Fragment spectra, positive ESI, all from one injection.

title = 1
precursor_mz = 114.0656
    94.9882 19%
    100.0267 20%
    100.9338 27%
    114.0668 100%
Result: Best ion formula, uncertain: C4H8N3O+. Retention time: 29 s.

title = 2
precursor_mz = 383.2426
    79.0536 100% C6H7+
    81.0346 43% C5H5O+
    81.0702 71% C6H9+
    83.0483 42% C5H7O+
    85.0300 45%
    91.0552 87% C7H7+
    93.0698 38% C7H9+
    95.0855 41% C7H11+
    105.0433 16%
    105.0698 26% C8H9+
    107.0497 27% C7H7O+
    108.0542 15%
    109.1018 16% C8H13+
    111.0457 17%
    117.0712 47% C9H9+
    119.0850 26% C9H11+
    121.0643 19% C8H9O+
    123.0797 24% C8H11O+
    125.0603 21% C7H9O2+
    128.0627 15%
    129.0687 29% C10H9+
    131.0491 15% C9H7O+
    131.0870 40%
    133.0647 30% C9H9O+
    133.1000 16% C10H13+
    135.0807 21% C9H11O+
    137.0592 22% C8H9O2+
    143.0891 23%
    145.0656 16% C10H9O+
    147.1038 14%
    163.0804 21%
    185.1015 18%
    214.0854 13%
    219.1305 13%
    229.1115 16%
    231.1217 16% C11H19O5+ (C10H16O lost)
Result: Best ion formula, uncertain: C21H35O6+. (p = 0.59). Retention time: 184 s.

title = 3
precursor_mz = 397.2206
    77.0382 26% C6H5+
    79.0558 78%
    81.0325 100% C5H5O+
    81.0695 54% C6H9+
    83.0472 51%
    87.0416 17%
    91.0539 81% C7H7+
    92.0586 19%
    93.0716 83%
    95.0491 93% C6H7O+
    95.0851 21% C7H11+
    105.0412 17%
    105.0698 41% C8H9+
    107.0468 44%
    115.0559 20%
    117.0689 65% C9H9+
    119.0823 17%
    121.0631 19% C8H9O+
    123.0440 16% C7H7O2+
    123.0605 17%
    128.0610 25%
    129.0682 32% C10H9+
    131.0896 32%
    133.0638 22% C9H9O+
    135.0404 25%
    137.0627 18%
    142.0770 24%
    143.0833 32%
    149.0588 29% C9H9O2+
    151.1117 21% C10H15O+
    153.0739 20% C5H13O5+
    153.0857 19%
    161.0940 28%
    172.0832 20%
    173.0920 25%
    178.0966 18%
Result: Best ion formula, uncertain: C21H33O7+. (p = 0.59). Retention time: 184 s.

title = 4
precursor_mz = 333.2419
    79.0542 95% C6H7+
    81.0700 21% C6H9+
    87.1231 21%
    91.0530 100% C7H7+
    93.0701 40% C7H9+
    95.0486 21% C6H7O+
    95.0848 42% C7H11+
    97.0664 24%
    102.0815 16%
    105.0429 46%
    105.0700 39% C8H9+
    107.0507 32%
    119.0844 32% C9H11+
    125.0612 16%
    129.0712 29% C10H9+
    133.0965 16%
    137.1003 17%
    143.0856 41% C11H11+ (C10H22O3 lost)
    145.0992 32% C11H13+ (C10H20O3 lost)
    154.0790 28%
    155.0589 38%
    157.0972 25%
    166.0873 18%
    184.0820 27%
    209.1284 18%
    219.9439 17%
    225.9425 17%
    226.9809 18%
    229.0282 19%
    253.1975 19%
    253.2406 17%
    265.1983 20%
    269.0060 17%
    272.0201 17%
    279.9427 21%
    284.0306 17%
Result: Best ion formula, uncertain: C21H33O3+. (p = 0.88). Retention time: 219 s.

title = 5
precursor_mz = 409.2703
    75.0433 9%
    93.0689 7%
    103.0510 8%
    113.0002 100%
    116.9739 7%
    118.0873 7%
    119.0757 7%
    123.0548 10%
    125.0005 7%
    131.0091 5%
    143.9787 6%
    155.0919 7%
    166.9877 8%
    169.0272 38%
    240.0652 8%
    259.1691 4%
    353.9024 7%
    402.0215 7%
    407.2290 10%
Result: Small ions: 118.0873 C5H12NO2+, 75.0433 C3H7O2+. Retention time: 267 s.

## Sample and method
Sample origin: Mus musculus
Mass spectrometer: maXis
Health: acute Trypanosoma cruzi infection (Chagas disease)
Material: heart tissue
Title: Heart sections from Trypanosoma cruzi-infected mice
